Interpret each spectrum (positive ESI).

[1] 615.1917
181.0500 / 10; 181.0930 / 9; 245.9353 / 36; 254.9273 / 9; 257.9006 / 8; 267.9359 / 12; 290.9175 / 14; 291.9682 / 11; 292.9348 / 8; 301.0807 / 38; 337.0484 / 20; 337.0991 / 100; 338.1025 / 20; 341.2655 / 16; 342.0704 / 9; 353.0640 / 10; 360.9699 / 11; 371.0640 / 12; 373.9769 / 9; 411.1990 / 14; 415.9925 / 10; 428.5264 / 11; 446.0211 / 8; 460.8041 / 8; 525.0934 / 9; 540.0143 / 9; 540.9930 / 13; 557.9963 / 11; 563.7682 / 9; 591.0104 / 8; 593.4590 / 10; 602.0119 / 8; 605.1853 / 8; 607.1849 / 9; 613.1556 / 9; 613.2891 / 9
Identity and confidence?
Ion formula probably C27H35O16+. Eluted at 2.2 min.

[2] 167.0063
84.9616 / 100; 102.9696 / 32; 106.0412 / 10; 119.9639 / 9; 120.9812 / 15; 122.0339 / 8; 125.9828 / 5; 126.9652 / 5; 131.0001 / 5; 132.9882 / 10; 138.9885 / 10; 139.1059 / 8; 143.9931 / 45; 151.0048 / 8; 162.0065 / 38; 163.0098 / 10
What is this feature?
Reads as inorganic or metal-containing ion. (p = 0.80). Eluted at 2.9 min.

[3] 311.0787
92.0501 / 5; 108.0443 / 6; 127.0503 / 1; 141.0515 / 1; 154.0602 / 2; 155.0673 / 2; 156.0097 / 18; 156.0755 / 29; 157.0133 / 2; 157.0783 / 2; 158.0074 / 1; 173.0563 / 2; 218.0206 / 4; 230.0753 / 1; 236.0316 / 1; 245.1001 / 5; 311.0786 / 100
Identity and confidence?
[M+H]+ of C12H14N4O4S, probably Sulfadimethoxine, COc1cc(NS(=O)(=O)c2ccc(N)cc2)nc(OC)n1. Eluted at 3.3 min.

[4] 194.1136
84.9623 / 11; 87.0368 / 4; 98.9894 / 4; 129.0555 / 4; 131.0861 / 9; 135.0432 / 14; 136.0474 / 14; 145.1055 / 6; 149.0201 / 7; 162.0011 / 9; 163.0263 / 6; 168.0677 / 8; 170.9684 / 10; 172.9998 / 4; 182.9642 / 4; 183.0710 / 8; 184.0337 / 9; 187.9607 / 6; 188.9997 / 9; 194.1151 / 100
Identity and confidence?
Ion formula probably C9H17NNaO2+. This scan alone may not settle the call. Eluted at 3.6 min.

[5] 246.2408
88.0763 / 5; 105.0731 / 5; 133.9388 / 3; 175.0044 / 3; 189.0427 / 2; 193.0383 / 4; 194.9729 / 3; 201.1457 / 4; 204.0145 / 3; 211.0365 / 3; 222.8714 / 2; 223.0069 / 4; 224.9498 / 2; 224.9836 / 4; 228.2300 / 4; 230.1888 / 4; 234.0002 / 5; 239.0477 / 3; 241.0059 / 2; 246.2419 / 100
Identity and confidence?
Ion formula probably C14H32NO2+. This scan alone may not settle the call. Eluted at 3.9 min.

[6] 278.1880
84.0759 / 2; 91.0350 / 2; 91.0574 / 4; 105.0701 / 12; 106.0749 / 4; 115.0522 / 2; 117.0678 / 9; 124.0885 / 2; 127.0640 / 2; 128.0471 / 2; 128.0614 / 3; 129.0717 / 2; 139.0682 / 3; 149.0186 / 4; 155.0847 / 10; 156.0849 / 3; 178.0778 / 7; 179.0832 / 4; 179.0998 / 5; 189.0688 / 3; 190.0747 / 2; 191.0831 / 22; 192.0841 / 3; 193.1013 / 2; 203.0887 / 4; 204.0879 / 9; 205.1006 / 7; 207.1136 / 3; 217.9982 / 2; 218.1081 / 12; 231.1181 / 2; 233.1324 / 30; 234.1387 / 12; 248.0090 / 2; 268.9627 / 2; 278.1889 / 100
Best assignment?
Ion formula probably C20H24N+. This scan alone may not settle the call. (p = 0.72). Eluted at 3.9 min.

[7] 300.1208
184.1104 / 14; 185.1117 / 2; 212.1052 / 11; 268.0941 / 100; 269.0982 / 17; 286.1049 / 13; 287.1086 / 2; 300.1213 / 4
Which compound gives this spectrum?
Ranked ion formulas (unconfirmed): C10H23NO7P+ (72% of fragment height); C15H19NNaO4+ (72% of fragment height). Mass differences fit CH4O to 268.0941. Eluted at 4.5 min.

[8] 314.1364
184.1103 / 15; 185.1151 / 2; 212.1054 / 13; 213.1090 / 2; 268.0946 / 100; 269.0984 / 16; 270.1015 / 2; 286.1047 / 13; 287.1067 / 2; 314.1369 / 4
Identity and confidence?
Ion formula probably C18H20NO4+. This scan alone may not settle the call. Eluted at 4.8 min.

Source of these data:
Mass spectrometer: impact
Preparation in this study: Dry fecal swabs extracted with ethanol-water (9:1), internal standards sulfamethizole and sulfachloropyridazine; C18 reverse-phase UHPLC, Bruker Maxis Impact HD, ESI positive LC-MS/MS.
Run type: standard
Method: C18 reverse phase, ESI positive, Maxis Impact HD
Title: Malawi Legume Study
Tags: Stool, metabolomics
Accession: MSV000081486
